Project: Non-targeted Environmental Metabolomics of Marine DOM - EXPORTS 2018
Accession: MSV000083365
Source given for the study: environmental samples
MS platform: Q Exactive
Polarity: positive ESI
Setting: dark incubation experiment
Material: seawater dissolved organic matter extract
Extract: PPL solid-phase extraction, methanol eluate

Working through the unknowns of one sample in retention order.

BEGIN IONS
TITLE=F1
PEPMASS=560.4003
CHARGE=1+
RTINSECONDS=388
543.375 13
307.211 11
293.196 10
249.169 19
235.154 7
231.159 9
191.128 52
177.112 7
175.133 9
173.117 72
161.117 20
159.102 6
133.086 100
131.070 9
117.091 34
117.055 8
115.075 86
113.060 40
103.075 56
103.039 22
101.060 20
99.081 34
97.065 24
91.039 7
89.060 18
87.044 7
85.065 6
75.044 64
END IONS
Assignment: Ion formula probably C26H58NO11+.
Peak formulas, by exact mass: 543.375: C26H55O11+ (NH3 lost) | 307.211: C15H31O6+ | 293.196: C14H29O6+ | 249.169: C12H25O5+ | 235.154: C11H23O5+ | 231.159: C12H23O4+ | 191.128: C9H19O4+ | 177.112: C8H17O4+ | 175.133: C9H19O3+ | 173.117: C9H17O3+ | 161.117: C8H17O3+ | 159.102: C8H15O3+ | 133.086: C6H13O3+ | 131.070: C6H11O3+ | 117.091: C6H13O2+ | 117.055: C5H9O3+ | 115.075: C6H11O2+ | 113.060: C6H9O2+ | 103.075: C5H11O2+ | 103.039: C4H7O3+ | 101.060: C5H9O2+ | 99.081: C6H11O+ | 97.065: C6H9O+ | 91.039: C3H7O3+ | 89.060: C4H9O2+ | 87.044: C4H7O2+ | 85.065: C5H9O+ | 75.044: C3H7O2+

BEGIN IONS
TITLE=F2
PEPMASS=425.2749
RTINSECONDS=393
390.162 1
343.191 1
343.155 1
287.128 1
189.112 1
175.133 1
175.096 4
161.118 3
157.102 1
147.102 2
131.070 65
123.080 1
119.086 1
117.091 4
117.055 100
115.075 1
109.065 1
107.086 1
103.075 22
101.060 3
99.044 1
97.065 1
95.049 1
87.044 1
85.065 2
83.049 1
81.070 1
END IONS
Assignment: C20H41O9+; most likely C20H40O9 as [M+H]+. No structure assigned.
Peak formulas, by exact mass: 131.070: C6H11O3+ | 117.091: C6H13O2+ | 117.055: C5H9O3+ | 103.075: C5H11O2+

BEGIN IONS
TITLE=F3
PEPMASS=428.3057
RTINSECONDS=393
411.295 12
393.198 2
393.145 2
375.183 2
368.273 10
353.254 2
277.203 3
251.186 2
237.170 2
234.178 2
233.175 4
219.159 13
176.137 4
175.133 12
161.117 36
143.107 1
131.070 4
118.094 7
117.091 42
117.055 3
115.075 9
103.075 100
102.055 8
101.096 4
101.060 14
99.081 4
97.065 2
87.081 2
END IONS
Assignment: Low-mass fragments fit 161.117 C8H17O3+, 117.091 C6H13O2+, 115.075 C6H11O2+, 103.075 C5H11O2+, 102.055 C4H8NO2+, 101.060 C5H9O2+. No formula scored well. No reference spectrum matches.

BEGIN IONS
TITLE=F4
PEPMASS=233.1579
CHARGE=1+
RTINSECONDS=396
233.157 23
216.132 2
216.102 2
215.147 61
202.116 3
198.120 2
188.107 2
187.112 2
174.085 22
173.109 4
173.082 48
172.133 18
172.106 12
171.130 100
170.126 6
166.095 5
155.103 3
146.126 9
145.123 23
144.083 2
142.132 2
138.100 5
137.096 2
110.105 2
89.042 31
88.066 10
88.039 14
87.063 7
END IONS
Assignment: Ion formula probably C11H22NO4+. What was isolated is the M+1 isotope of that ion.

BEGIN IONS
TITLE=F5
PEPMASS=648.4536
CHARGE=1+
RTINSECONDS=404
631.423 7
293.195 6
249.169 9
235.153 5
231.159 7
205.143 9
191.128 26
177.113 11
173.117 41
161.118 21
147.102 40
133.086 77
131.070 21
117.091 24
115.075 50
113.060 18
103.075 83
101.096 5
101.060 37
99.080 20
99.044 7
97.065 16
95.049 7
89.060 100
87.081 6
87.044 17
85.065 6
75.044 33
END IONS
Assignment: C30H66NO13+; most likely C30H62O13 as [M+NH4]+. No structure assigned. Class: Organooxygen compounds.
Peak formulas, by exact mass: 293.195: C14H29O6+ | 249.169: C12H25O5+ | 235.153: C11H23O5+ | 231.159: C12H23O4+ | 205.143: C10H21O4+ | 191.128: C9H19O4+ | 177.113: C8H17O4+ | 173.117: C9H17O3+ | 161.118: C8H17O3+ | 147.102: C7H15O3+ | 133.086: C6H13O3+ | 131.070: C6H11O3+ | 117.091: C6H13O2+ | 115.075: C6H11O2+ | 113.060: C6H9O2+ | 103.075: C5H11O2+ | 101.096: C6H13O+ | 101.060: C5H9O2+ | 99.080: C6H11O+ | 99.044: C5H7O2+ | 97.065: C6H9O+ | 95.049: C6H7O+ | 89.060: C4H9O2+ | 87.081: C5H11O+ | 87.044: C4H7O2+ | 85.065: C5H9O+ | 75.044: C3H7O2+

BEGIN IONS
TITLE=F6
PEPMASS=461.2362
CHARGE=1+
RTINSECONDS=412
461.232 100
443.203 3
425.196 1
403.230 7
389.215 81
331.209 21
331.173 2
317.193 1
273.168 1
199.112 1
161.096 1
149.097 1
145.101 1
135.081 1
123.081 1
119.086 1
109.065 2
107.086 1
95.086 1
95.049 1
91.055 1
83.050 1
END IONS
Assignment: Ranked ion formulas (unconfirmed): C26H37O5S+ (score 0.41, explains 92%). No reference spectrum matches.

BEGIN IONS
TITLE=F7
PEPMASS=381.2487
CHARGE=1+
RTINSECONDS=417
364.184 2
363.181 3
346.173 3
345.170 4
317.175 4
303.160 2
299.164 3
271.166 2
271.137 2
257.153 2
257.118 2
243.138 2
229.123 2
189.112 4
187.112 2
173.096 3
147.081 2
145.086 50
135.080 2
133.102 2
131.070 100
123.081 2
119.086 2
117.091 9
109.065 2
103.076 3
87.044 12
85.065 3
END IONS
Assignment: Ion formula probably C18H37O8+.
Peak formulas, by exact mass: 145.086: C7H13O3+ | 131.070: C6H11O3+ | 117.091: C6H13O2+ | 87.044: C4H7O2+

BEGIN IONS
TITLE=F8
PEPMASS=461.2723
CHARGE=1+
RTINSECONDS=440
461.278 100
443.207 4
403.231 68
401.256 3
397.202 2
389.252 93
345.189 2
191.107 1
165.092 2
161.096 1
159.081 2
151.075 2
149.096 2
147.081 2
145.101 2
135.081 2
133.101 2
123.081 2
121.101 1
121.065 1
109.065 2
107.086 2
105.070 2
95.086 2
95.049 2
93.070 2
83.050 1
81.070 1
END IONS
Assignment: Ranked ion formulas (unconfirmed): C27H41O4S+ (score 0.22, explains 88%); C21H42NaO9+ (score 0.11, explains 88%). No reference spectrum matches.

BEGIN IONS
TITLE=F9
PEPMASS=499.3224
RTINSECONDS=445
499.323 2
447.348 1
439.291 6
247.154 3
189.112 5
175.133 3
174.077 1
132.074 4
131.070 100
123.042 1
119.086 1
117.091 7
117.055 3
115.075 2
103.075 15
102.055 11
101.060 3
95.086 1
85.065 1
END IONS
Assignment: Low-mass fragments fit 131.070 C6H11O3+, 117.091 C6H13O2+, 103.075 C5H11O2+, 102.055 C4H8NO2+. Ranked ion formulas (unconfirmed): C22H47N2O10+ (score 0.24, explains 87%). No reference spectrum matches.

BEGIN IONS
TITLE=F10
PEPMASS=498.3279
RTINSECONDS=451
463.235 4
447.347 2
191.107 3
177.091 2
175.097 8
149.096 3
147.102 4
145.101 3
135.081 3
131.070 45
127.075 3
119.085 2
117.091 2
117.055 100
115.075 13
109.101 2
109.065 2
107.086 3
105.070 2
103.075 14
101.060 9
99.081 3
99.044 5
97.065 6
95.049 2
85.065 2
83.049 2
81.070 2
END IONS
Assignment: C23H48NO10+; most likely C23H44O10 as [M+NH4]+. No structure assigned.
Peak formulas, by exact mass: 175.097: C8H15O4+ | 131.070: C6H11O3+ | 117.055: C5H9O3+ | 115.075: C6H11O2+ | 103.075: C5H11O2+ | 101.060: C5H9O2+ | 99.044: C5H7O2+ | 97.065: C6H9O+

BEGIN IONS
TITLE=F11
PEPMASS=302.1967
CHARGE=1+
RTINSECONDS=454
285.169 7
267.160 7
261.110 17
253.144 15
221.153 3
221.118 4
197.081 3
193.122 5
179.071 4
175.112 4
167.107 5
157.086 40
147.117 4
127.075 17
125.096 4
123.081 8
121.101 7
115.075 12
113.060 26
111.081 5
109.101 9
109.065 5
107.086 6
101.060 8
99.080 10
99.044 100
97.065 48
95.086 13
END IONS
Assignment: C15H28NO5+; most likely C15H24O5 as [M+NH4]+. No structure assigned.
Peak formulas, by exact mass: 285.169: C15H25O5+ (NH3 lost) | 267.160: C15H23O4+ (H2O + NH3 lost) | 253.144: C14H21O4+ (CH7NO lost) | 193.122: C12H17O2+ | 167.107: C10H15O2+ | 157.086: C8H13O3+ | 127.075: C7H11O2+ | 125.096: C8H13O+ | 123.081: C8H11O+ | 121.101: C9H13+ | 115.075: C6H11O2+ | 113.060: C6H9O2+ | 111.081: C7H11O+ | 109.101: C8H13+ | 109.065: C7H9O+ | 107.086: C8H11+ | 101.060: C5H9O2+ | 99.080: C6H11O+ | 99.044: C5H7O2+ | 97.065: C6H9O+ | 95.086: C7H11+

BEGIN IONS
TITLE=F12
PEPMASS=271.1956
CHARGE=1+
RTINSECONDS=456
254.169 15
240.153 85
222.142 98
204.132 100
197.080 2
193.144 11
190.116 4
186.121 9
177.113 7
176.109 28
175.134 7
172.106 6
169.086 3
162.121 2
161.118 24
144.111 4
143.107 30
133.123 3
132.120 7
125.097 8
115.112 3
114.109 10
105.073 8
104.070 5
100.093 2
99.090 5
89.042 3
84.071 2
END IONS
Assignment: Losses from the precursor: NH3 to 254.169, CH5N to 240.153. No formula scored well. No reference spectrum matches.

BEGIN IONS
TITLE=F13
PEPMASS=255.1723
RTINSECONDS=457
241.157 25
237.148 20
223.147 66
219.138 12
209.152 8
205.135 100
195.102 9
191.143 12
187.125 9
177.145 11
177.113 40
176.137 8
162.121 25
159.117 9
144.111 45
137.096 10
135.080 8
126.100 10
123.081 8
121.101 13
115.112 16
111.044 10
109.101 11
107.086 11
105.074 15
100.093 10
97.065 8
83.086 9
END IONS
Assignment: Losses from the precursor: CH4O to 223.147. Low-mass fragments fit 159.117 C12H15+, 137.096 C9H13O+, 135.080 C9H11O+, 123.081 C8H11O+, 121.101 C9H13+, 111.044 C6H7O2+, 109.101 C8H13+, 107.086 C8H11+, 97.065 C6H9O+, 83.086 C6H11+. No formula scored well. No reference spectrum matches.

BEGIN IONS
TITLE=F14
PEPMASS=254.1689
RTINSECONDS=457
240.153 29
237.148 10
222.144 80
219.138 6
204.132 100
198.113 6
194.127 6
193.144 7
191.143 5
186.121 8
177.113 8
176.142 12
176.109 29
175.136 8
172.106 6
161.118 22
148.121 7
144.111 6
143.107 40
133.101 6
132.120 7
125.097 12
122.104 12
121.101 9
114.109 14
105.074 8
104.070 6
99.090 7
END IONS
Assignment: Low-mass fragments fit 133.101 C10H13+, 121.101 C9H13+. No formula scored well. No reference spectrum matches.

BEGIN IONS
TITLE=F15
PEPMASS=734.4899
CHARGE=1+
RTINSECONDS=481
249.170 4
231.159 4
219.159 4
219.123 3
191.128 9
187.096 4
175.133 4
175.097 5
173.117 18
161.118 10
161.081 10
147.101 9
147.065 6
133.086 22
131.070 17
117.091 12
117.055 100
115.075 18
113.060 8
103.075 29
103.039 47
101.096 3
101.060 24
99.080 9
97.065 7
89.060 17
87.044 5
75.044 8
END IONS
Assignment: Ion formula probably C34H72NO15+. The call may need more than this one scan.
Peak formulas, by exact mass: 219.159: C11H23O4+ | 191.128: C9H19O4+ | 175.133: C9H19O3+ | 175.097: C8H15O4+ | 173.117: C9H17O3+ | 161.118: C8H17O3+ | 161.081: C7H13O4+ | 147.101: C7H15O3+ | 147.065: C6H11O4+ | 133.086: C6H13O3+ | 131.070: C6H11O3+ | 117.091: C6H13O2+ | 117.055: C5H9O3+ | 115.075: C6H11O2+ | 113.060: C6H9O2+ | 103.075: C5H11O2+ | 103.039: C4H7O3+ | 101.060: C5H9O2+ | 99.080: C6H11O+ | 97.065: C6H9O+ | 89.060: C4H9O2+ | 87.044: C4H7O2+ | 75.044: C3H7O2+
Structure candidates for C34H68O15 [M+NH4]+, most likely first: CCCCCCCCOCCOCCOCCOCCOCCOCCOCCOCCOCCOCCOCCOCCOCC(=O)O 28% | other 72%
